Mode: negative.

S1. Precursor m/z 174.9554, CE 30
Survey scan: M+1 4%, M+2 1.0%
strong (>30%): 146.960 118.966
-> Probably not a sample metabolite as such: calcium adduct ion, CaC3H3O6-. This scan alone may not settle the call. Estimated probability 0.87. Observed at 817 s.

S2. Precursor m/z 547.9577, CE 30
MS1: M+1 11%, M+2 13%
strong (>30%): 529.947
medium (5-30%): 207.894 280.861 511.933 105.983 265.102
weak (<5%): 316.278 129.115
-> Reads as inorganic or metal-containing ion. Estimated probability 0.80. Observed at 820 s.

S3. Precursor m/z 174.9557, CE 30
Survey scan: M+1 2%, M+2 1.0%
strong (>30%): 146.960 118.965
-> Probably not a sample metabolite as such: calcium adduct ion, CaC3H3O6-. This scan alone may not settle the call. Estimated probability 0.87. Observed at 821 s.

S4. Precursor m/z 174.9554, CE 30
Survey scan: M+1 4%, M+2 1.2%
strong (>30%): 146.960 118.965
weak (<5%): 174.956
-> Probably not a sample metabolite as such: calcium adduct ion, CaC3H3O6-. This scan alone may not settle the call. Estimated probability 0.87. Observed at 826 s.

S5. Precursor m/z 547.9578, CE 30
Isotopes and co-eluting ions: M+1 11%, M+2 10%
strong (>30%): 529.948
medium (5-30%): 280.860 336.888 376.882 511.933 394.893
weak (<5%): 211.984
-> Reads as inorganic or metal-containing ion. Estimated probability 0.80. Observed at 830 s.

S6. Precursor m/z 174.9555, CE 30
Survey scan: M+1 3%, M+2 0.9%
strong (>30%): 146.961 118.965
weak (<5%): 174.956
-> Probably not a sample metabolite as such: calcium adduct ion, CaC3H3O6-. This scan alone may not settle the call. Estimated probability 0.87. Observed at 834 s.

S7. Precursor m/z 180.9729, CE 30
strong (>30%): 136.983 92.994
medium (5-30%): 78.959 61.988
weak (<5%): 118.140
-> Reads as inorganic or metal-containing ion. Estimated probability 0.80. Observed at 834 s.

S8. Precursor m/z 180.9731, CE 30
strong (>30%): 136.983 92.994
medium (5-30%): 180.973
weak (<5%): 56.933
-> Reads as inorganic or metal-containing ion. This scan alone may not settle the call. Estimated probability 0.78. Observed at 839 s.

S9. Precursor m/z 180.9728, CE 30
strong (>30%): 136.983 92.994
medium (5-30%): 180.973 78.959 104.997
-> Reads as inorganic or metal-containing ion. Estimated probability 0.80. Observed at 844 s.

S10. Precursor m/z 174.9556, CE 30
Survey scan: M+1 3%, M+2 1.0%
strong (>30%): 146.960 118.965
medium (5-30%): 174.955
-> Reads as inorganic or metal-containing ion. Estimated probability 0.65. Observed at 846 s.

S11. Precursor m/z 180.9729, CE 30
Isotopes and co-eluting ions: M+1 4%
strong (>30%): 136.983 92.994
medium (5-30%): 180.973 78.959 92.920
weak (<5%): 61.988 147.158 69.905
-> Reads as inorganic or metal-containing ion. Estimated probability 0.80. Observed at 848 s.

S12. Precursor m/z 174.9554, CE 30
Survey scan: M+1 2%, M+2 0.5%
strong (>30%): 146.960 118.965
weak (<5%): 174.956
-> Reads as inorganic or metal-containing ion. Estimated probability 0.65. Observed at 851 s.

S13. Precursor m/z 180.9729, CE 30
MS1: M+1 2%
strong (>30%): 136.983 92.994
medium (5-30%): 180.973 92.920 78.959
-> Reads as inorganic or metal-containing ion. Estimated probability 0.80. Observed at 852 s.

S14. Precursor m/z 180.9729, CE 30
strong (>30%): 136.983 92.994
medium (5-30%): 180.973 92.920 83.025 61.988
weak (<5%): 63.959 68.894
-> Reads as inorganic or metal-containing ion. Estimated probability 0.80. Observed at 856 s.

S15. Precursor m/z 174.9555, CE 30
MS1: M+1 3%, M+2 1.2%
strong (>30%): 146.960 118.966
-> Reads as inorganic or metal-containing ion. Estimated probability 0.65. Observed at 859 s.

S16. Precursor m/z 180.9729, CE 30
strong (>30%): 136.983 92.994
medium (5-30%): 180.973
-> Reads as inorganic or metal-containing ion. This scan alone may not settle the call. Estimated probability 0.78. Observed at 860 s.

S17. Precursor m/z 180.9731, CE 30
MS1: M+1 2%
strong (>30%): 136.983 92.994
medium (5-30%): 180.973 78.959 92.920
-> Reads as inorganic or metal-containing ion. Estimated probability 0.80. Observed at 865 s.

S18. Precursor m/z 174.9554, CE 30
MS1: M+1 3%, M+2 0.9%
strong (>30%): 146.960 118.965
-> Reads as inorganic or metal-containing ion. Estimated probability 0.65. Observed at 867 s.

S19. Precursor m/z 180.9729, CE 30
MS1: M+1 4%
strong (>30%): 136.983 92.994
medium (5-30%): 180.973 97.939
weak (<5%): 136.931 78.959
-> Reads as inorganic or metal-containing ion. Estimated probability 0.80. Observed at 873 s.

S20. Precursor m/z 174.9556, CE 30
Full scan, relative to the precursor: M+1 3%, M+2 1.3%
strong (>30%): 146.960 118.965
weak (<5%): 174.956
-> Probably not a sample metabolite as such: calcium adduct ion, CaC3H3O6-. This scan alone may not settle the call. Estimated probability 0.87. Observed at 876 s.

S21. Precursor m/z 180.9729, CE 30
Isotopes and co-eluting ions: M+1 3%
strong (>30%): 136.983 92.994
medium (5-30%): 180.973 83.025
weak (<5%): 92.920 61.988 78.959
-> Reads as inorganic or metal-containing ion. Estimated probability 0.80. Observed at 877 s.

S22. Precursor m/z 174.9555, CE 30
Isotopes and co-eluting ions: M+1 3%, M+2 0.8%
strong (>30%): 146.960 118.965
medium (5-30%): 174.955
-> Probably not a sample metabolite as such: calcium adduct ion, CaC3H3O6-. This scan alone may not settle the call. Estimated probability 0.87. Observed at 880 s.

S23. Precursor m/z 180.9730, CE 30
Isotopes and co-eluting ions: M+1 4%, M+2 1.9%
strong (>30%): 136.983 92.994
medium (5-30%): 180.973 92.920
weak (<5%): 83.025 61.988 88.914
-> Reads as inorganic or metal-containing ion. Estimated probability 0.80. Observed at 881 s.

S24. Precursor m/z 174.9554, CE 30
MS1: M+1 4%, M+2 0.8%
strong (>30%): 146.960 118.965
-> Reads as inorganic or metal-containing ion. Estimated probability 0.65. Observed at 884 s.

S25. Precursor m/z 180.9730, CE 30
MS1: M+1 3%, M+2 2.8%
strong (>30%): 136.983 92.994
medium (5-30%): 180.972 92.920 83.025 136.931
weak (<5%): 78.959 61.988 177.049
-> Reads as inorganic or metal-containing ion. Estimated probability 0.80. Observed at 886 s.

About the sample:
Instrument: Thermo Q Exactive HF hybrid Orbitrap
Study design: HEK293T cells transfected with GFP or SCCPDH-Myc were treated with DMSO or the CF corrector VX-445 to probe the off-target SCCPDH. Untargeted metabolomics tests whether SCCPDH overexpression alters amino acid metabolism and whether VX-445 gives opposite changes.
Run type: pooled QC
Sample: chromatography: HILIC; XBridge BEH Amide (100 x 2.1mm,2.5um); material: HEK cells
Title: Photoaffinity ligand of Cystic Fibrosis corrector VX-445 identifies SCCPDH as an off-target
